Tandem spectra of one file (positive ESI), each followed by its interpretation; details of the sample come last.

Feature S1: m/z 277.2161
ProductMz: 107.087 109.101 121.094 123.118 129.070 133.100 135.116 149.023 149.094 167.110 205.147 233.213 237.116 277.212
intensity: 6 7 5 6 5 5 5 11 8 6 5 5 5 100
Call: Ion formula probably C18H29O2+. This scan alone may not settle the call. RT 7.1 min.

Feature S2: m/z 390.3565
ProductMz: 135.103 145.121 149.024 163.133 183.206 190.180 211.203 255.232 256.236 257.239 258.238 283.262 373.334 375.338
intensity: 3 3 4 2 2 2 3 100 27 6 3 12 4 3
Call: Composition C22H48NO4+; not identified further. Much of the strong signal is not assigned to this ion. RT 8.6 min.

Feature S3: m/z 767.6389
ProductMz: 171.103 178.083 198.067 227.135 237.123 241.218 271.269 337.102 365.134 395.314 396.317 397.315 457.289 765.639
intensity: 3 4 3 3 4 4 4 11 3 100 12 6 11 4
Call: [2M+Na]+ of C22H44O4; probably 2-(2-butoxyethoxy)ethyl tetradecanoate, CCCCCCCCCCCCCC(=O)OCCOCCOCCCC or a near isomer. Likely class: Fatty Acyls. This ion alone may not settle the call. Estimated probability 0.74. RT 8.6 min.

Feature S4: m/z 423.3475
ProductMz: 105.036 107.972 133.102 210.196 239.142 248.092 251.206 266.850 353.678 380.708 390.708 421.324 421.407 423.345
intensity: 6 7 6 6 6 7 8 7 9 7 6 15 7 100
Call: Ion formula probably C24H48NaO4+. This ion alone may not settle the call. RT 9.0 min.

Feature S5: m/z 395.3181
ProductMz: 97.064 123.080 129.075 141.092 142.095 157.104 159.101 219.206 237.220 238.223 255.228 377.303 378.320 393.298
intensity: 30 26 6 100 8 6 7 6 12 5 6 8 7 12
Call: Ion formula probably C24H43O4+. Estimated probability 0.59. RT 8.0 min.
Peaks: m/z 377.303 C24H41O3+ (loss of H2O); m/z 255.228 C16H31O2+; m/z 237.220 C16H29O+; m/z 159.101 C8H15O3+; m/z 141.092 C8H13O2+; m/z 123.080 C8H11O+; m/z 97.064 C6H9O+

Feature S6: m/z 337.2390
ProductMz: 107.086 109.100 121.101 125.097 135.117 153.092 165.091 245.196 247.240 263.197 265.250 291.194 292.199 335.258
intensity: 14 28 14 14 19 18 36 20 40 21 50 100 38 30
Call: Ion formula probably C20H33O4+. Estimated probability 0.79. RT 7.0 min.
Peaks: m/z 291.194 C18H27O3+ (loss of C2H6O); m/z 265.250 C18H33O+ (loss of C2O3); m/z 263.197 C17H27O2+ (loss of C3H6O2); m/z 247.240 C18H31+ (loss of C2H2O4); m/z 165.091 C10H13O2+; m/z 153.092 C9H13O2+; m/z 135.117 C10H15+; m/z 125.097 C8H13O+; m/z 121.101 C9H13+; m/z 109.100 C8H13+; m/z 107.086 C8H11+

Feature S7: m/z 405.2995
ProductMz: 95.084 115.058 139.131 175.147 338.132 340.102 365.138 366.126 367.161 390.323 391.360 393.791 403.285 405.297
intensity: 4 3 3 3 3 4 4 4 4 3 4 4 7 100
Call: Ion formula probably C23H42NaO4+. This ion alone may not settle the call. RT 8.1 min.

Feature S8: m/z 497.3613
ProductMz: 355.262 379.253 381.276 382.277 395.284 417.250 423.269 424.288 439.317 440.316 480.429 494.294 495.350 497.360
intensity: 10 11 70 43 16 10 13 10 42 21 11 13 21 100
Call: Ion formula probably C30H50NaO4+. This ion alone may not settle the call. RT 7.9 min.

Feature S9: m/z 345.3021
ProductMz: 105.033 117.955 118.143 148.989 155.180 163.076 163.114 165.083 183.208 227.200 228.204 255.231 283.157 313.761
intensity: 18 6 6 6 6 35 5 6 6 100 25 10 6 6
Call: Ion formula probably C20H41O4+. This ion alone may not settle the call. Estimated probability 0.52. RT 8.0 min.
Peaks: m/z 255.231 C16H31O2+ (loss of C4H10O2); m/z 227.200 C14H27O2+; m/z 183.208 C13H27+; m/z 155.180 C11H23+

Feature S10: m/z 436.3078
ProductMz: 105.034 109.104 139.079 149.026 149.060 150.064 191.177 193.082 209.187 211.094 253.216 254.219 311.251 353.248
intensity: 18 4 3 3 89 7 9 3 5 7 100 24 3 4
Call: Ion C25H42NO5+, likely [M+NH4]+ of C25H38O5; structure open. Likely class: Benzene and substituted derivatives. Estimated probability 0.88. RT 8.0 min.
Ranked candidates for C25H38O5 [M+NH4]+: CCCCC=CCCCCCCCC(=O)OCCOCCOC(=O)c1ccccc1 (in silico) 0.12; something else 0.88
Peaks: m/z 353.248 C24H33O2+ (loss of CH9NO3); m/z 253.216 C16H29O2+; m/z 211.094 C11H15O4+; m/z 209.187 C14H25O+; m/z 191.177 C14H23+; m/z 149.060 C9H9O2+; m/z 105.034 C7H5O+

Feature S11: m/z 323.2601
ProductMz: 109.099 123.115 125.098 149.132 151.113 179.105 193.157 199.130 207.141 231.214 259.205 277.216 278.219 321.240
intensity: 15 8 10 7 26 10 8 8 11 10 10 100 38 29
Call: Ion formula probably C20H35O3+. Estimated probability 0.57. RT 7.3 min.
Peaks: m/z 277.216 C18H29O2+ (loss of C2H6O); m/z 259.205 C18H27O+ (loss of C2H8O2); m/z 199.130 C11H19O3+; m/z 193.157 C13H21O+; m/z 179.105 C11H15O2+; m/z 151.113 C10H15O+; m/z 149.132 C11H17+; m/z 123.115 C9H15+; m/z 109.099 C8H13+

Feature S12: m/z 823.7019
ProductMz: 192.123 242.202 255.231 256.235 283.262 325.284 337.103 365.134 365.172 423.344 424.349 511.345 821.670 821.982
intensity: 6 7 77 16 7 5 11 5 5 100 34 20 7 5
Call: Tentatively 2-(2-butoxyethoxy)ethyl hexadecanoate, CCCCCCCCCCCCCCCC(=O)OCCOCCOCCCC or a related isomer (C24H48O4, [2M+Na]+). This ion alone may not settle the call. Estimated probability 0.53. RT 9.1 min.
Peaks: m/z 283.262 C18H35O2+; m/z 255.231 C16H31O2+

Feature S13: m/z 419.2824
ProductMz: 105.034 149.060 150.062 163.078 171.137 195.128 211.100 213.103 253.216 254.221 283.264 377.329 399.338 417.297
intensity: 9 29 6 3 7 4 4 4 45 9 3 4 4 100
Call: Ion formula probably C25H39O5+. This ion alone may not settle the call. RT 8.0 min.

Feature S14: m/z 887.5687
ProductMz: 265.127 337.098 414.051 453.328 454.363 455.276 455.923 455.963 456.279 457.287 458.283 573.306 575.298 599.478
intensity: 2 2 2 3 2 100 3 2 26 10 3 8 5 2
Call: Ion formula probably C52H80NaO10+. Estimated probability 0.57. RT 8.2 min.

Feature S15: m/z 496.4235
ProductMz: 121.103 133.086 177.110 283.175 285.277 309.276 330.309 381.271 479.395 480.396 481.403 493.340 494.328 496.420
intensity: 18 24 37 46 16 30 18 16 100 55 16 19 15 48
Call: Ion formula probably C26H58NO7+. This scan alone may not settle the call. RT 7.5 min.

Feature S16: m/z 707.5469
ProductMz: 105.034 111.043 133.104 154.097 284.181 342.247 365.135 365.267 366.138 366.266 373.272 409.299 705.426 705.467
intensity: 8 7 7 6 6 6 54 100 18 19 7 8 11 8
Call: Composition C40H76NaO8+; not identified further. This ion alone may not settle the call. RT 7.0 min.

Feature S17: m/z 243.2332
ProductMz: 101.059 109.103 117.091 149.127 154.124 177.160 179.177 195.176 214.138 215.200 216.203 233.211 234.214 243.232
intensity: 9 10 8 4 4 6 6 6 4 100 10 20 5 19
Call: Ion C15H31O2+, likely [M+H]+ of C15H30O2; structure open. This scan alone may not settle the call. Estimated probability 0.83. RT 7.9 min.
Ranked candidates for C15H30O2 [M+H]+: Ethyl tridecanoate, CCCCCCCCCCCCC(=O)OCC 0.37; Heptyl octanoate, CCCCCCCOC(=O)CCCCCCC 0.05; Methyl tetradecanoate, CCCCCCCCCCCCCC(=O)OC 0.03; something else 0.55
Peaks: m/z 243.232 precursor; m/z 215.200 C13H27O2+ (loss of C2H4); m/z 179.177 C13H23+ (loss of C2H8O2); m/z 117.091 C6H13O2+; m/z 101.059 C5H9O2+

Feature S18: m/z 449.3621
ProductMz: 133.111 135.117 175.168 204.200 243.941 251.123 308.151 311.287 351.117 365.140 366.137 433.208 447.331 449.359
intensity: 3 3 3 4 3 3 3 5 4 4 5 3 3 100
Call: Composition C26H50NaO4+; not identified further. This ion alone may not settle the call. RT 9.2 min.

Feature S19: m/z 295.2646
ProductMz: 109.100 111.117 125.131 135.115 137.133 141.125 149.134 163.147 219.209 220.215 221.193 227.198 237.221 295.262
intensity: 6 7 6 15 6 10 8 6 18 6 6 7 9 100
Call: Ion formula probably C19H35O2+. Estimated probability 0.66. RT 8.9 min.
Ranked candidates for C19H34O2 [M+H]+: prop-2-enyl hexadec-9-enoate, C=CCOC(=O)CCCCCCCC=CCCCCCC 0.38; [(2E)-3,7-dimethylocta-2,6-dienyl] nonanoate, CCCCCCCCC(=O)OCC=C(C)CCC=C(C)C 0.05; something else 0.57
Peaks: m/z 295.262 precursor; m/z 237.221 C16H29O+ (loss of C3H6O); m/z 227.198 C14H27O2+ (loss of C5H8); m/z 219.209 C16H27+ (loss of C3H8O2); m/z 163.147 C12H19+; m/z 141.125 C9H17O+; m/z 137.133 C10H17+; m/z 135.115 C10H15+; m/z 125.131 C9H17+; m/z 111.117 C8H15+; m/z 109.100 C8H13+

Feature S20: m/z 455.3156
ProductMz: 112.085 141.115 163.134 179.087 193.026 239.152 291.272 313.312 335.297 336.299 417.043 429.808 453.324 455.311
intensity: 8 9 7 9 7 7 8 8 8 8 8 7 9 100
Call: Ion formula probably C27H44NaO4+. This ion alone may not settle the call. RT 9.3 min.

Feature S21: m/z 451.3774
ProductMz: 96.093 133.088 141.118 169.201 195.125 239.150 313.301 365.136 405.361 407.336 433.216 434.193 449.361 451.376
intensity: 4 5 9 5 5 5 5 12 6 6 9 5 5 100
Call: Composition C26H52NaO4+; not identified further. This ion alone may not settle the call. RT 9.7 min.

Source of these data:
Source: Homo sapiens
Mass spectrometer: maXis
Material: skin swab
Title: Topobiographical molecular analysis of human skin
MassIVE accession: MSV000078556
